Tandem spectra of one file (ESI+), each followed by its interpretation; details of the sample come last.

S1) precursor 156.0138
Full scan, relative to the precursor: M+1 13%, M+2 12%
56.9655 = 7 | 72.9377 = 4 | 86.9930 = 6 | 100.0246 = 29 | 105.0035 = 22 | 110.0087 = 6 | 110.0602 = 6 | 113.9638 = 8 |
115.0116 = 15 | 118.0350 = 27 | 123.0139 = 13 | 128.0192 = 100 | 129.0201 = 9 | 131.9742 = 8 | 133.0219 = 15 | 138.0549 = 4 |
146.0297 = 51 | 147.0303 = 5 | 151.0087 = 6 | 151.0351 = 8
Likely magnesium adduct ion: MgC4H6NO4+. Retention 1.2 min. CE 30.

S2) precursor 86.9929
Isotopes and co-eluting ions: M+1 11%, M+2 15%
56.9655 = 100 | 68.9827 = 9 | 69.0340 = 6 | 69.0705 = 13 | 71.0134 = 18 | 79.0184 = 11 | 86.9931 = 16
Reads as inorganic or metal-containing ion. Retention 1.2 min. CE 30.

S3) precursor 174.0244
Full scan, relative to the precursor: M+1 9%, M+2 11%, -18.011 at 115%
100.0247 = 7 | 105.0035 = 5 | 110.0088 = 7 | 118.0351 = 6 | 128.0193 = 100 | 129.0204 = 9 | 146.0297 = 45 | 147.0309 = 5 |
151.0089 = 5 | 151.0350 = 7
Likely magnesium adduct ion: MgC4H8NO5+. Retention 1.2 min. CE 30.

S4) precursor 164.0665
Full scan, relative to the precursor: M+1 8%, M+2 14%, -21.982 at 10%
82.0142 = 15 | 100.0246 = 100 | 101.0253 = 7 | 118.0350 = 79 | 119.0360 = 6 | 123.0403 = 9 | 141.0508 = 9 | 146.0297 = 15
Likely magnesium adduct ion: MgC6H10N3O+. Retention 1.2 min. CE 30.

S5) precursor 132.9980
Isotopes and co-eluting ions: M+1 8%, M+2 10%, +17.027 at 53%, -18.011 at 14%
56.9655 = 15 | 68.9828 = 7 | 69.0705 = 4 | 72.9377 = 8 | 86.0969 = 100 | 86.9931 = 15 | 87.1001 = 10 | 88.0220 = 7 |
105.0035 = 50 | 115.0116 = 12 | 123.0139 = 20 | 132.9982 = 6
Likely magnesium adduct ion: MgC2H5O5+. Retention 1.2 min. CE 30.

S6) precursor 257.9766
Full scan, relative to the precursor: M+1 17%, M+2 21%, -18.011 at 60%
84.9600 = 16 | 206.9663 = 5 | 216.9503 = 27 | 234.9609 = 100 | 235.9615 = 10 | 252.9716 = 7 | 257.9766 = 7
Reads as inorganic or metal-containing ion. Retention 1.2 min. CE 30.

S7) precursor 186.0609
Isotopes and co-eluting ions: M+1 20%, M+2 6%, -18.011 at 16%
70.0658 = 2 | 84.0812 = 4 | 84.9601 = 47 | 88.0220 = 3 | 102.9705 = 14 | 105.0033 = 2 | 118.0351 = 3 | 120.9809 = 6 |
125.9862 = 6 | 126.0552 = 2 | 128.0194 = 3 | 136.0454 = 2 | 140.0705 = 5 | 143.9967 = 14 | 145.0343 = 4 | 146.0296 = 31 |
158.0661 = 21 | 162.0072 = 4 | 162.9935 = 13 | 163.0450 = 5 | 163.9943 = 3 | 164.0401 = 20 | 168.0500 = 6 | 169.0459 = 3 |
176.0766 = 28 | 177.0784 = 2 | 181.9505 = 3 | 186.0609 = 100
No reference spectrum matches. No confident formula. Precursor loses H2O to 168.0500, CO to 158.0661. Retention 1.2 min. CE 30.

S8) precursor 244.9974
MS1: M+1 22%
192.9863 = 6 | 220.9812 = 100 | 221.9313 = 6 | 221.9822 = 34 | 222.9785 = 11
Reads as inorganic or metal-containing ion. Retention 1.2 min. CE 30.

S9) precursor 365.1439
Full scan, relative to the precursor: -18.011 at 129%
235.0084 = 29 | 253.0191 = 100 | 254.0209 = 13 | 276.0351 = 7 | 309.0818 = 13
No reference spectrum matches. Tentative formulas, best first: C15H25O10+ (53% of fragment height). The first would be C15H24O10 as [M+H]+. Under C15H25O10+: fragment formulas: 309.0818 C11H17O10+, 253.0191 C7H9O10+, 235.0084 C7H7O9+. Precursor loses C4H8 to 309.0818. Retention 1.2 min. CE 30.

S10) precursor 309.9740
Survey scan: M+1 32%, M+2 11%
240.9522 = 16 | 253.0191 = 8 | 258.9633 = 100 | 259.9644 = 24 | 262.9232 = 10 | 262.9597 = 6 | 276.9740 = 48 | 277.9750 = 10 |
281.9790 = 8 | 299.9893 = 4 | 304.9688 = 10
Reads as inorganic or metal-containing ion. Retention 1.2 min. CE 30.

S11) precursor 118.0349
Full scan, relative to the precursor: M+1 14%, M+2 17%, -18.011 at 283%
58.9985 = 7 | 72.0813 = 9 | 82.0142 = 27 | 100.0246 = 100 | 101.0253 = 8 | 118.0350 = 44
Likely magnesium adduct ion: MgC2H8NO3+. Retention 1.2 min. CE 30.

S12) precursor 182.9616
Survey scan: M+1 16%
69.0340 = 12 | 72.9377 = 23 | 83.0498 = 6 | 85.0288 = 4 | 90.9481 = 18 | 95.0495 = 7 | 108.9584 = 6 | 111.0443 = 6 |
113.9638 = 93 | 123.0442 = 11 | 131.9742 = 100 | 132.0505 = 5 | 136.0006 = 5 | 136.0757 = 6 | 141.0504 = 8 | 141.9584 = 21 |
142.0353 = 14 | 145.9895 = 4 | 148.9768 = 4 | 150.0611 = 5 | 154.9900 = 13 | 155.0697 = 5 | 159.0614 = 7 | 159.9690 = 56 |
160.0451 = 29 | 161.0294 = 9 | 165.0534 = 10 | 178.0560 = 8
Likely iron adduct ion: FeC6H4N2Na+. Retention 1.2 min. CE 30.

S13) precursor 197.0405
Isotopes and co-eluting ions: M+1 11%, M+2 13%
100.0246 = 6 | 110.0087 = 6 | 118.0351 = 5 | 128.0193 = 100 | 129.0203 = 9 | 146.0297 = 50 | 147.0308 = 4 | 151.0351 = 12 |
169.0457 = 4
Likely magnesium adduct ion: MgC6H9N2O4+. Retention 1.2 min. CE 30.

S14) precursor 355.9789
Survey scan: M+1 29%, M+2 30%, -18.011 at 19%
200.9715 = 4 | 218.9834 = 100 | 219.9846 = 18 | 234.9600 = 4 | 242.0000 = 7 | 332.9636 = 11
Reads as inorganic or metal-containing ion. Retention 1.2 min. CE 30.

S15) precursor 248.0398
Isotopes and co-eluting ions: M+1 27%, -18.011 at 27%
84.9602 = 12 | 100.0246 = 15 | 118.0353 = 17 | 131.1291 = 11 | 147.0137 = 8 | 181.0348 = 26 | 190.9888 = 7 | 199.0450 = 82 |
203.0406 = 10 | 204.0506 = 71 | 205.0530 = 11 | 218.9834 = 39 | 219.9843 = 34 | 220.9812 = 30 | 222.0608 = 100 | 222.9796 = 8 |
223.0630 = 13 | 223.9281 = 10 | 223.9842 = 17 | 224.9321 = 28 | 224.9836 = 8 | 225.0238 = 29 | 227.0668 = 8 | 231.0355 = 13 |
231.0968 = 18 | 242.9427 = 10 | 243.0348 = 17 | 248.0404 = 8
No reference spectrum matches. No confident formula. Precursor loses CO2 to 204.0506. Retention 1.2 min. CE 30.

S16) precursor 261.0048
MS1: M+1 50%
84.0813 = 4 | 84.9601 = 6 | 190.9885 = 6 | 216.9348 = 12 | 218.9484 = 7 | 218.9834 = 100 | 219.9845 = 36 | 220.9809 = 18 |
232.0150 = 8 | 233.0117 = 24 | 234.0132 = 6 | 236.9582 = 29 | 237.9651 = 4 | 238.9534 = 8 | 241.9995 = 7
Reads as inorganic or metal-containing ion. Retention 1.2 min. CE 30.

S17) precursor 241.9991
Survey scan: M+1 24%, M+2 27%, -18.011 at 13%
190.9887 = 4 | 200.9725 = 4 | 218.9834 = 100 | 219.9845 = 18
Reads as inorganic or metal-containing ion. Retention 1.2 min. CE 30.

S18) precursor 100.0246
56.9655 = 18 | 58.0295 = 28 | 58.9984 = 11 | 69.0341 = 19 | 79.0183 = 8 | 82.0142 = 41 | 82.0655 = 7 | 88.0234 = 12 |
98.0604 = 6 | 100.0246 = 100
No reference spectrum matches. No confident formula. Precursor loses H2O to 82.0142. The spectrum may be mixed. Retention 1.2 min. CE 30.

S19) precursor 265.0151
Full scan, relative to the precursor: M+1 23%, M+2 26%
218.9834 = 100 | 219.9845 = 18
Reads as inorganic or metal-containing ion. Retention 1.2 min. CE 30.

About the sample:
Sample origin: Mus musculus
Mass spectrometer: Thermo Q Exactive Orbitrap
Treatment: sham surgery
Strain: C57BL/6
Material: kidney
Time: day 21 after surgery
Method: positive mode
Dataset: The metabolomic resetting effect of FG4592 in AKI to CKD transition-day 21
